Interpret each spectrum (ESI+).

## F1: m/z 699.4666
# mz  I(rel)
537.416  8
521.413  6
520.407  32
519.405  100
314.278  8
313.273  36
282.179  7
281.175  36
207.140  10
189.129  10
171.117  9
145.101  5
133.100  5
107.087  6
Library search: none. No formula scored well. Neutral losses: C6H12O6 to 519.405. Fragments with one fitting formula: 171.117 C13H15+, 145.101 C11H13+. Retention 8.9 min.

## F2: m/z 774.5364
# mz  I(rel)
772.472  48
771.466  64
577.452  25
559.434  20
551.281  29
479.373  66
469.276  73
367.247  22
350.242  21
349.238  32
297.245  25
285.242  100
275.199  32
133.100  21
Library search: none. No formula scored well. Fragments with one fitting formula: 133.100 C10H13+. Retention 8.5 min.

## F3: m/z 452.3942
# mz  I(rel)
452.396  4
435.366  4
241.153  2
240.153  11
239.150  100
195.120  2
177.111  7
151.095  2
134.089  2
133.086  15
[M+NH4]+ of C24H50O6; a weak lead is CCCCCCCCCCCCCCOCCOCCOCCOCCOCCO or something close to it. Class: Organooxygen compounds. Estimated probability 0.51. Retention 7.8 min.
Annotated peaks: 452.396 C24H54NO6+ precursor; 435.366 C24H51O6+ (loss of NH3); 239.150 C10H23O6+
Possible structures for C24H50O6 [M+NH4]+ (probability): CCCCCCCCCCCCCCOCCOCCOCCOCCOCCO 0.43; CCCCCCCCCCCCC(C)OCCOCCOCCOCCOCCO (in silico) 0.05; something else 0.52

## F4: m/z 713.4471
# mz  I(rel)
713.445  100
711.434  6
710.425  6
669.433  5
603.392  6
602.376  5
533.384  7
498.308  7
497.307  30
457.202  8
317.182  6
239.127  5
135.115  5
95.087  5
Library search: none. No formula scored well. Neutral losses: C6H12O6 to 533.384. Retention 7.5 min.

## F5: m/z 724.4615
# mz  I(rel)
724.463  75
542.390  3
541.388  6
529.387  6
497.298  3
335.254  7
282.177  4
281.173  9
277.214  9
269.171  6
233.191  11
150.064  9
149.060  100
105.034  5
[M+NH4]+ of C39H62O11; a weak lead is CCCCCCCCc1ccc(OCCOCCOCCOCCOCCOCCOCCOCCOCCOC(=O)c2ccccc2)cc1 or something close to it. Class: Benzene and substituted derivatives. Estimated probability 0.52. Retention 7.9 min.
Annotated peaks: 724.463 C39H66NO11+ precursor; 541.388 C34H53O5+; 529.387 C33H53O5+; 281.173 C16H25O4+; 233.191 C16H25O+; 149.060 C9H9O2+; 105.034 C7H5O+
Possible structures for C39H62O11 [M+NH4]+ (probability): CCCCCCCCc1ccc(OCCOCCOCCOCCOCCOCCOCCOCCOCCOC(=O)c2ccccc2)cc1 0.43; CC(C)(C)CC(C)(C)c1ccc(OCCOCCOCCOCCOCCOCCOCCOCCOCCOC(=O)c2ccccc2)cc1 (in silico) 0.08; something else 0.49

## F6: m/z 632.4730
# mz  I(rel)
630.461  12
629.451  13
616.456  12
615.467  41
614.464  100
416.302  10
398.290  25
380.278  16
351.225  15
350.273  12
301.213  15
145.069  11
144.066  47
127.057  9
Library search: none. No formula scored well. Neutral losses: H2O to 614.464. Fragments with one fitting formula: 144.066 C6H10NO3+. Retention 8.6 min.

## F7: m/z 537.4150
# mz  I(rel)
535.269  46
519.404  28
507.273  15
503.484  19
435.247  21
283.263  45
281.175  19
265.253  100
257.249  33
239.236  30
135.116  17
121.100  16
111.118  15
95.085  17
Ion formula probably C32H57O6+. Estimated probability 0.83. Retention 8.9 min.
Annotated peaks: 519.404 C32H55O5+ (loss of H2O); 283.263 C18H35O2+; 281.175 C16H25O4+; 265.253 C18H33O+; 257.249 C16H33O2+; 239.236 C16H31O+; 135.116 C10H15+; 121.100 C9H13+; 111.118 C8H15+; 95.085 C7H11+

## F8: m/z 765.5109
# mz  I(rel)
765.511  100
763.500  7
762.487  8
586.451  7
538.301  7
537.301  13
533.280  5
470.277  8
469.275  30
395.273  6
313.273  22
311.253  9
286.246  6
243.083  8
Ion formula probably C43H73O11+. This scan alone may not settle the call. Retention 9.5 min.

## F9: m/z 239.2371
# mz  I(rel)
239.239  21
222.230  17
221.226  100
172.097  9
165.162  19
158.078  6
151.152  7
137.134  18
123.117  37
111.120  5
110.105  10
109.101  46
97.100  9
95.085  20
Ion formula probably C16H31O+. This ion alone may not settle the call. Estimated probability 0.86. Retention 8.3 min.
Annotated peaks: 239.239 C16H31O+ precursor; 221.226 C16H29+ (loss of H2O); 123.117 C9H15+; 109.101 C8H13+; 97.100 C7H13+; 95.085 C7H11+

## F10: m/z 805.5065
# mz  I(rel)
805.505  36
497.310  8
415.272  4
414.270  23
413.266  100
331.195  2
Ion formula probably C43H74NaO12+. This scan alone may not settle the call. Estimated probability 0.68. Retention 9.7 min.

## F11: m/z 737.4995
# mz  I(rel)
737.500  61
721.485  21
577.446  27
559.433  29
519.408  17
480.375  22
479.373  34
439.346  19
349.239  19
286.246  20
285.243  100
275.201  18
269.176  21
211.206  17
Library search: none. No formula scored well. Retention 9.1 min.

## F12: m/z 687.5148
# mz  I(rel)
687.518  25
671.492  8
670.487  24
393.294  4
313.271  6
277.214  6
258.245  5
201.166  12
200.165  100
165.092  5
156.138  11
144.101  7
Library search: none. No formula scored well. Neutral losses: NH3 to 670.487. Fragments with one fitting formula: 165.092 C10H13O2+. Retention 9.2 min.

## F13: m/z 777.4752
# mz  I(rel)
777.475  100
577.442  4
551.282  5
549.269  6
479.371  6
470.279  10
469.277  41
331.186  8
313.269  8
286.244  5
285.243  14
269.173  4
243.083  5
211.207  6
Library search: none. No formula scored well. Retention 8.7 min.

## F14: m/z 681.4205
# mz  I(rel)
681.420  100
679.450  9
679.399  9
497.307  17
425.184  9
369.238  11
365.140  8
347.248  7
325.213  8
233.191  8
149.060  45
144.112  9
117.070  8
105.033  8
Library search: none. No formula scored well. Fragments with one fitting formula: 144.112 C6H14N3O+, 117.070 C9H9+. Retention 8.1 min.

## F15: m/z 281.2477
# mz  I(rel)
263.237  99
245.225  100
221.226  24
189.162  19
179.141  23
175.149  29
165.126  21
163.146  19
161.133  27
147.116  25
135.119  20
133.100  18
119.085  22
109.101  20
Ion C18H33O2+, likely [M+H]+ of C18H32O2; structure open. Estimated probability 0.78. Retention 8.1 min.
Annotated peaks: 263.237 C18H31O+ (loss of H2O); 245.225 C18H29+ (loss of 2 H2O); 221.226 C16H29+ (loss of C2H4O2); 147.116 C11H15+; 133.100 C10H13+; 119.085 C9H11+; 109.101 C8H13+

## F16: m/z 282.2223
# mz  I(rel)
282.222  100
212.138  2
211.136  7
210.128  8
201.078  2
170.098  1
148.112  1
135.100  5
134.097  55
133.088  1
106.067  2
Tentatively N-phenyl-4-(2,4,4-trimethylpentan-2-yl)aniline, CC(C)(C)CC(C)(C)c1ccc(Nc2ccccc2)cc1 (C20H27N, [M+H]+). Class: Benzene and substituted derivatives. Estimated probability 0.57. Retention 8.5 min.
Annotated peaks: 282.222 C20H28N+ precursor; 211.136 C15H17N+•; 210.128 C15H16N+ (loss of C5H12); 134.097 C9H12N+
Possible structures for C20H27N [M+H]+ (probability): N-phenyl-4-(2,4,4-trimethylpentan-2-yl)aniline, CC(C)(C)CC(C)(C)c1ccc(Nc2ccccc2)cc1 0.57; DBDPA, CC(C)(C)c1ccc(Nc2ccc(C(C)(C)C)cc2)cc1 0.10; 4-(2-methylheptan-2-yl)-N-phenylaniline, CCCCCC(C)(C)c1ccc(Nc2ccccc2)cc1 0.06; something else 0.27

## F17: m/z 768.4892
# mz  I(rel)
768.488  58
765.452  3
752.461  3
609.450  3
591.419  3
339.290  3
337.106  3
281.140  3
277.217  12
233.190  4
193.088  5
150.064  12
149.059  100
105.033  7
Ion C41H70NO12+, likely [M+NH4]+ of C41H66O12; structure open. Class: Benzene and substituted derivatives. Estimated probability 0.88. Retention 7.8 min.
Annotated peaks: 768.488 C41H70NO12+ precursor; 277.217 C18H29O2+; 233.190 C16H25O+; 149.059 C9H9O2+; 105.033 C7H5O+
Possible structures for C41H66O12 [M+NH4]+ (probability): CCCCCCCCc1ccc(OCCOCCOCCOCCOCCOCCOCCOCCOCCOCCOC(=O)c2ccccc2)cc1 0.46; CC(C)(C)CC(C)(C)c1ccc(OCCOCCOCCOCCOCCOCCOCCOCCOCCOCCOC(=O)c2ccccc2)cc1 (in silico) 0.07; something else 0.47

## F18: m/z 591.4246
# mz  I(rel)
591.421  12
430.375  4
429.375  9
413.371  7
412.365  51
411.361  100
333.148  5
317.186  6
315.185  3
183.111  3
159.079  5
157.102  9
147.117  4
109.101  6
[M+H]+ of C35H58O7; a weak lead is CCC(CCC(C)C1CCC2C3C(=O)C=C4CC(OC5OC(CO)C(O)C(O)C5O)CCC4(C)C3CCC12C)C(C)C or something close to it. Class: Steroids and steroid derivatives. Estimated probability 0.60. Retention 7.7 min.
Annotated peaks: 591.421 C35H59O7+ precursor; 429.375 C29H49O2+; 411.361 C29H47O+; 109.101 C8H13+
Possible structures for C35H58O7 [M+H]+ (probability): CCC(CCC(C)C1CCC2C3C(=O)C=C4CC(OC5OC(CO)C(O)C(O)C5O)CCC4(C)C3CCC12C)C(C)C 0.60; something else 0.40

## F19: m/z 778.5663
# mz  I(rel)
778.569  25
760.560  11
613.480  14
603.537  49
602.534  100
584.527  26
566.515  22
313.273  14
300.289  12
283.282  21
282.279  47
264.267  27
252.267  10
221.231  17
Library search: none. No formula scored well. Neutral losses: C6H8O6 to 602.534. Retention 9.5 min.

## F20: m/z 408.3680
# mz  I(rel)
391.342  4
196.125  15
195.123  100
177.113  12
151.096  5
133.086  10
Ion C22H50NO5+, likely [M+NH4]+ of C22H46O5; structure open. Class: Organooxygen compounds. Estimated probability 0.88. Retention 7.9 min.
Annotated peaks: 195.123 C8H19O5+; 151.096 C6H15O4+
Possible structures for C22H46O5 [M+NH4]+ (probability): 2-[2-[2-(2-tetradecoxyethoxy)ethoxy]ethoxy]ethanol, CCCCCCCCCCCCCCOCCOCCOCCOCCO 0.47; CCCCCCCCCCC(C)CCOCCOCCOCCOCCO (in silico) 0.03; something else 0.50

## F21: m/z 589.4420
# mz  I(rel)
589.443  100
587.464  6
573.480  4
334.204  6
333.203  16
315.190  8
Ion formula probably C34H62NaO6+. This scan alone may not settle the call. Retention 9.6 min.

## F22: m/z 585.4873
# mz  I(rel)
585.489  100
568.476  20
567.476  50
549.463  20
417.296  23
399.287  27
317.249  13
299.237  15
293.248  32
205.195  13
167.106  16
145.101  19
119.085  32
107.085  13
Ion formula probably C38H65O4+. Estimated probability 0.83. Retention 7.9 min.
Annotated peaks: 585.489 C38H65O4+ precursor; 567.476 C38H63O3+ (loss of H2O); 549.463 C38H61O2+ (loss of 2 H2O); 399.287 C26H39O3+; 317.249 C21H33O2+; 299.237 C21H31O+; 293.248 C19H33O2+; 205.195 C15H25+; 167.106 C10H15O2+; 145.101 C11H13+; 119.085 C9H11+; 107.085 C8H11+

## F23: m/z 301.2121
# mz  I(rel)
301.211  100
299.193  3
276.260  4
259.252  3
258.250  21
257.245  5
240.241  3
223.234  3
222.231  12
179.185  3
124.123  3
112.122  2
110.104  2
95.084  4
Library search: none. No formula scored well. Retention 8.4 min.

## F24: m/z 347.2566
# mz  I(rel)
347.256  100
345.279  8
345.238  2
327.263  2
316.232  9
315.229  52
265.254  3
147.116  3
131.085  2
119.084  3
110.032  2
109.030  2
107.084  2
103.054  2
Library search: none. Formula candidates: C20H36NaO3+, score 0.09. Neutral losses: CH4O to 315.229. Retention 7.9 min.

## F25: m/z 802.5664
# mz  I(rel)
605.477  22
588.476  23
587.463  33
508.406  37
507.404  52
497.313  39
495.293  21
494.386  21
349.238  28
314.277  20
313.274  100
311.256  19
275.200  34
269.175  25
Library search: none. No formula scored well. Retention 9.3 min.

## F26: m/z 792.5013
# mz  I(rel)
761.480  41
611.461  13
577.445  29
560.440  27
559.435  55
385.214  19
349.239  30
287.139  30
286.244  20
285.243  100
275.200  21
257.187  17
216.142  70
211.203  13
Ion formula probably C40H75NO12P+. Estimated probability 0.58. Retention 9.8 min.
Annotated peaks: 761.480 C39H72NO11P+•; 577.445 C35H61O6+; 559.435 C35H59O5+; 349.239 C21H33O4+; 287.139 C14H24O4P+; 285.243 C17H33O3+; 275.200 C18H27O2+

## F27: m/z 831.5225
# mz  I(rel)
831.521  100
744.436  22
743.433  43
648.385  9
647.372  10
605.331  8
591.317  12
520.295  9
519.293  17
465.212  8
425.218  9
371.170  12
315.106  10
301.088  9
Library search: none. No formula scored well. Retention 9.3 min.

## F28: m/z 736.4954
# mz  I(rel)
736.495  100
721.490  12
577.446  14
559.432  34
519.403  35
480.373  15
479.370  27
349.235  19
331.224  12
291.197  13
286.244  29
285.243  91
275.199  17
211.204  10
Ion formula probably C41H71NO8P+. This scan alone may not settle the call. Estimated probability 0.73. Retention 9.1 min.
Annotated peaks: 736.495 C41H71NO8P+ precursor; 559.432 C35H59O5+; 519.403 C32H55O5+; 479.370 C29H51O5+; 349.235 C21H33O4+; 291.197 C18H27O3+; 285.243 C17H33O3+; 275.199 C18H27O2+; 211.204 C14H27O+

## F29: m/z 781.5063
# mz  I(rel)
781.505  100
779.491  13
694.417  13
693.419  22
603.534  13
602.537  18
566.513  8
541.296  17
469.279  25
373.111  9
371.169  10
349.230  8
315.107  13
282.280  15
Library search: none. No formula scored well. Retention 9.5 min.

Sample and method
Organism or sample type: Cyanobacteria
Acquired on: maXis
Data set: Cyanobacteria Plate 32 33 34
